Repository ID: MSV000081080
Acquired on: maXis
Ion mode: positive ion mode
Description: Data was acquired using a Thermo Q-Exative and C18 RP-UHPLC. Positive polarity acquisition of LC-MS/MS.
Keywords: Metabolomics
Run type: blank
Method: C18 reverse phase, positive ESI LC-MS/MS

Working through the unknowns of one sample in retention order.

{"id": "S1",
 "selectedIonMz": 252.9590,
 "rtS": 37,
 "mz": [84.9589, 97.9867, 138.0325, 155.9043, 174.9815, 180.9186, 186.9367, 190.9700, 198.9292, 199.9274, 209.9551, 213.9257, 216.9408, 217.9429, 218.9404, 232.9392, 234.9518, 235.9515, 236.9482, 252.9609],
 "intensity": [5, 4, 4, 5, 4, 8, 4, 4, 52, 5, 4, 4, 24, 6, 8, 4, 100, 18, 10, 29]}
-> Likely inorganic or metal-containing ion.

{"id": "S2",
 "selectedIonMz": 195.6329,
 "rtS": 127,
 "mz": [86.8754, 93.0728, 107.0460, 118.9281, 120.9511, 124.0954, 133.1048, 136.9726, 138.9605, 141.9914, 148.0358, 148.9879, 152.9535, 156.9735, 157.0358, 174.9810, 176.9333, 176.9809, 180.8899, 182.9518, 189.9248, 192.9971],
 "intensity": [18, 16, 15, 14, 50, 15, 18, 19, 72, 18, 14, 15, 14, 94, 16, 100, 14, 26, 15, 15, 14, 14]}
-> Likely inorganic or metal-containing ion.

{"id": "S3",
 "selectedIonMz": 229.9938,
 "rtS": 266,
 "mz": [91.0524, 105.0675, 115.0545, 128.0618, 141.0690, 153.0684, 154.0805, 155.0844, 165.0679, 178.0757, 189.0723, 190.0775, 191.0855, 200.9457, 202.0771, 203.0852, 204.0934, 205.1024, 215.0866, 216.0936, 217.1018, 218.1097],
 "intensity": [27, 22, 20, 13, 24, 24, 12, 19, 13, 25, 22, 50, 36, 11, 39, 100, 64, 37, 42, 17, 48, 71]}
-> Formula: undetermined. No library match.

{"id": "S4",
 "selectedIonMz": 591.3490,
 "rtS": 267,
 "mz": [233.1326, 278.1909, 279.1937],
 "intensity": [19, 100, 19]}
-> Formula candidates: C28H51N2O11+ (score 0.24, explains 100%). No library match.

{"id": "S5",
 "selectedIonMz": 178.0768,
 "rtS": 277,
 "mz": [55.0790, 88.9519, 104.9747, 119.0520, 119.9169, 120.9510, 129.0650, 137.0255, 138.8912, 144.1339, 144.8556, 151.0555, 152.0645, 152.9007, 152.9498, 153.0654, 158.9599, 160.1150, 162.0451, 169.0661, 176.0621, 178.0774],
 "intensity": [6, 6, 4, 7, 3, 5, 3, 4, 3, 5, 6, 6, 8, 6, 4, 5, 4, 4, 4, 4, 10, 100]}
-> Formula: undetermined. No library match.

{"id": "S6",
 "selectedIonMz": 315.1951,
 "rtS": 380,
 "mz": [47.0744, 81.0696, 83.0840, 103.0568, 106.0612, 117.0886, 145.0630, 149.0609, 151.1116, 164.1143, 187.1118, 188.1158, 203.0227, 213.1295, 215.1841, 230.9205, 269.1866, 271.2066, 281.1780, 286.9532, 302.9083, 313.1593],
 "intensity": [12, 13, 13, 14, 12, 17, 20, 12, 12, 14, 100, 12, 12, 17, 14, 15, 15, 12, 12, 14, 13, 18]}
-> C20H27O3+; most likely C20H26O3 as [M+H]+. No structure assigned. Some main peaks are unassigned, so the spectrum may be mixed.

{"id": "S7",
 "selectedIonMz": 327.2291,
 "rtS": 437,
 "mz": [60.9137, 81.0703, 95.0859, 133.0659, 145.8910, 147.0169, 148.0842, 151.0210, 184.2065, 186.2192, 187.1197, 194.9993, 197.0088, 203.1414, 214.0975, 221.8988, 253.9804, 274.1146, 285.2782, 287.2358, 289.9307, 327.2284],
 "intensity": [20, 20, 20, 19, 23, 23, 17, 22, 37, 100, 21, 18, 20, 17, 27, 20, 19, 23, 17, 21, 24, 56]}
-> Ion formula probably C20H32NaO2+.

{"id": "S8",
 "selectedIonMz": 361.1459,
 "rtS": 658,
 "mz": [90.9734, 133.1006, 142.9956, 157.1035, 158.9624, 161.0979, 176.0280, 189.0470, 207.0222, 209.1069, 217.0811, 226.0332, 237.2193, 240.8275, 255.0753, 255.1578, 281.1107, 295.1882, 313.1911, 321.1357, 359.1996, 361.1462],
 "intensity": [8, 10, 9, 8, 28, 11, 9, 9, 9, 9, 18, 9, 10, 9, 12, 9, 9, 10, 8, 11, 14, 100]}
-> Small ions: 133.1006 C10H13+. Formula: undetermined. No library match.

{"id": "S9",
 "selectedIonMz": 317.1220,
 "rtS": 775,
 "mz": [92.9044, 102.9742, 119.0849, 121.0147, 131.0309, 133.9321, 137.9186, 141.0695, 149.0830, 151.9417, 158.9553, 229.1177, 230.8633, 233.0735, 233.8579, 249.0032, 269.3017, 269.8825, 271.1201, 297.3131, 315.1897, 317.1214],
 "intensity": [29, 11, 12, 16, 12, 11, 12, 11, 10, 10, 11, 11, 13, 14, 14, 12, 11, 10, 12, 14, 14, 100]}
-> Small ions: 141.0695 C11H9+, 119.0849 C9H11+. Formula: undetermined. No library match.
